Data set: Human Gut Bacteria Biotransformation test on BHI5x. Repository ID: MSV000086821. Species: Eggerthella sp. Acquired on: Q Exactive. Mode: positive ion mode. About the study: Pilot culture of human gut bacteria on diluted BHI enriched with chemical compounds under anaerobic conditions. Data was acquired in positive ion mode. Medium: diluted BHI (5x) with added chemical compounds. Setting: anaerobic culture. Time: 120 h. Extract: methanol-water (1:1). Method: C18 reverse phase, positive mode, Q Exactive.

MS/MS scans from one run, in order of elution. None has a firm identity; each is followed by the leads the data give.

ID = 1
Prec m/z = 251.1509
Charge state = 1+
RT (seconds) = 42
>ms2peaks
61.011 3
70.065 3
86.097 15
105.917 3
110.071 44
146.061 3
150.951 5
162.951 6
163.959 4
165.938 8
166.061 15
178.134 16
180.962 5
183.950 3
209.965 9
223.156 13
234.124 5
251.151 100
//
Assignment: Ion C12H19N4O2+, likely [M+H]+ of C12H18N4O2; structure open.
Assigned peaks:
  70.065 C4H8N+
  86.097 C5H12N+
  110.071 C5H8N3+
  146.061 C9H8NO+
  166.061 C7H8N3O2+ (loss of C5H11N)
  178.134 C10H16N3+ (loss of C2H3NO2)
  223.156 C11H19N4O+ (loss of CO)
  234.124 C12H16N3O2+ (loss of NH3)
  251.151 precursor
Possible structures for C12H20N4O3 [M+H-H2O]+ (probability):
  Histidinyl-Leucine, CC(C)CC(NC(=O)C(N)Cc1c[nH]cn1)C(=O)O (10%)
  something else (90%)

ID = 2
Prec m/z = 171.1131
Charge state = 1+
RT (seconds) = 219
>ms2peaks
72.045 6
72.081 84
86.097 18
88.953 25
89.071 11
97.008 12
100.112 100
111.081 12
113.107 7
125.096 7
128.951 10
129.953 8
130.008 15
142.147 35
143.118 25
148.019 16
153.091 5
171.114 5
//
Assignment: Ion C8H15N2O2+, likely [M+H]+ of C8H14N2O2; structure open.
Assigned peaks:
  72.045 C3H6NO+ (loss of C5H9NO)
  72.081 C4H10N+ (loss of C4H5NO2)
  86.097 C5H12N+ (loss of C3H3NO2)
  89.071 C3H9N2O+ (loss of C5H6O)
  100.112 C6H14N+ (loss of C2HNO2)
  111.081 C7H11O+ (loss of CH4N2O)
  113.107 C6H13N2+ (loss of C2H2O2)
  143.118 C7H15N2O+ (loss of CO)
  171.114 precursor
Possible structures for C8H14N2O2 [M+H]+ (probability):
  2-methyl-5-propan-2-yl-2,5-dihydropyrazine-3,6-diol, CC1N=C(O)C(C(C)C)N=C1O (32%)
  something else (68%)

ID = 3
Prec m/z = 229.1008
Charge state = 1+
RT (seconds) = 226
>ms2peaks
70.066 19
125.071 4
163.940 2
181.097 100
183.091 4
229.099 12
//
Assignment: Tentatively cyclo(methionylpropyl), CSCCC1NC(=O)C2CCCN2C1=O or a related isomer (C10H16N2O2S, [M+H]+).
Assigned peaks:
  70.066 C4H8N+
  181.097 C9H13N2O2+ (loss of CH4S)
  229.099 precursor
Possible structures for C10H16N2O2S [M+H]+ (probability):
  cyclo(methionylpropyl), CSCCC1NC(=O)C2CCCN2C1=O (58%)
  something else (42%)

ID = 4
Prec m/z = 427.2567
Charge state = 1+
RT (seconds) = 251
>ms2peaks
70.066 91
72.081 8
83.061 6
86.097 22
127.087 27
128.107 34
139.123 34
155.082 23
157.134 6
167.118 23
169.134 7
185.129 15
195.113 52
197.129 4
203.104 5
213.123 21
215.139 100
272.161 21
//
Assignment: Ion C20H35N4O6+, likely [M+H]+ of C20H34N4O6; structure open. Likely class: Polypeptides.
Assigned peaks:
  70.066 C4H8N+
  72.081 C4H10N+
  83.061 C4H7N2+
  86.097 C5H12N+
  127.087 C6H11N2O+
  128.107 C7H14NO+
  139.123 C8H15N2+
  155.082 C7H11N2O2+
  157.134 C8H17N2O+
  167.118 C9H15N2O+
  169.134 C9H17N2O+
  185.129 C9H17N2O2+
  195.113 C10H15N2O2+
  203.104 C8H15N2O4+
  213.123 C10H17N2O3+
  215.139 C10H19N2O3+
  272.161 C12H22N3O4+
Possible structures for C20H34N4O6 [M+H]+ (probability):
  CC(=O)NC(CC(C)C)C(=O)NCC(=O)N1CCCC1C(=O)NC(C(=O)O)C(C)C (in silico) (12%)
  something else (88%)

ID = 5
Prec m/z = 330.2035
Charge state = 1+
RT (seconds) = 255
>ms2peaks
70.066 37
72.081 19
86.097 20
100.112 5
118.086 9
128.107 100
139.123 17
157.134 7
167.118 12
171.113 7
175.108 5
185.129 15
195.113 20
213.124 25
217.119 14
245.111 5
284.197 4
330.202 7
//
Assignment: Ion C15H28N3O5+, likely [M+H]+ of C15H27N3O5; structure open. Likely class: Carboxylic acids and derivatives.
Assigned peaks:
  70.066 C4H8N+
  72.081 C4H10N+
  86.097 C5H12N+
  100.112 C6H14N+
  118.086 C5H12NO2+
  128.107 C7H14NO+
  139.123 C8H15N2+
  157.134 C8H17N2O+
  167.118 C9H15N2O+
  171.113 C8H15N2O2+
  175.108 C7H15N2O3+
  185.129 C9H17N2O2+
  195.113 C10H15N2O2+
  213.124 C10H17N2O3+
  217.119 C9H17N2O4+
  330.202 precursor

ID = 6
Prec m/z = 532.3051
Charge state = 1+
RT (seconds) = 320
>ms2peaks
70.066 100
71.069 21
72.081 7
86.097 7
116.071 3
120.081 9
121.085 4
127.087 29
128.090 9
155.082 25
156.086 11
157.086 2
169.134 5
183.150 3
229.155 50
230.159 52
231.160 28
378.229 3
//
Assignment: Tentatively CCC(C)C(NC(=O)C1CCCN1C(=O)C(Cc1ccccc1)NC(=O)C1CCCN1C(=O)CN)C(=O)O or a related isomer (C27H39N5O6, [M+H]+). What was isolated is the M+2 isotope of that ion.

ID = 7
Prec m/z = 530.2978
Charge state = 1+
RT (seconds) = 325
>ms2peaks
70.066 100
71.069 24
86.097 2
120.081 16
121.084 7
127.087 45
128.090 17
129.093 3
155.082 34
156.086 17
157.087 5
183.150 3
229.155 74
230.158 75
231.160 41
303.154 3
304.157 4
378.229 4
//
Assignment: Tentatively CCC(C)C(NC(=O)C1CCCN1C(=O)C(Cc1ccccc1)NC(=O)C1CCCN1C(=O)CN)C(=O)O or a related isomer (C27H39N5O6, [M+H]+). Likely class: Polypeptides.
Assigned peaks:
  70.066 C4H8N+
  120.081 C8H10N+
  127.087 C6H11N2O+
  155.082 C7H11N2O2+
  229.155 C11H21N2O3+
  231.160 C13H19N4+
Possible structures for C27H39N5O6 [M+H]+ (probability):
  CCC(C)C(NC(=O)C1CCCN1C(=O)C(Cc1ccccc1)NC(=O)C1CCCN1C(=O)CN)C(=O)O (30%)
  CC(C)CC(NC(=O)C1CCCN1C(=O)C(Cc1ccccc1)NC(=O)C1CCCN1C(=O)CN)C(=O)O (11%)
  something else (59%)

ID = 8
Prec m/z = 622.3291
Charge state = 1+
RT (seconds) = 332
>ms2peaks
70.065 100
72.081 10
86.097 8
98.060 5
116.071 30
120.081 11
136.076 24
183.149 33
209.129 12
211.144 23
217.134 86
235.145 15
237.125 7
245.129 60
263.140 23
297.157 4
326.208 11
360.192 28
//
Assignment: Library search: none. Ranked ion formulas (unconfirmed): C38H44N3O5+ (score 0.26, explains 95%). Low-mass fragments fit 136.076 C8H10NO+, 120.081 C8H10N+, 116.071 C5H10NO2+, 98.060 C5H8NO+, 86.097 C5H12N+, 72.081 C4H10N+, 70.065 C4H8N+. Commonly read as 136.076 (tyrosine immonium), 70.065 (proline immonium), though other structures fit.

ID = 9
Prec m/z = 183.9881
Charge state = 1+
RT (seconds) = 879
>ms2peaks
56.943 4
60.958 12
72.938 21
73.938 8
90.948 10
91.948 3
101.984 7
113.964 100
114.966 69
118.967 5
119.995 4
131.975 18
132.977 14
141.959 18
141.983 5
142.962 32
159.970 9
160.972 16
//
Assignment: Likely inorganic or metal-containing ion.
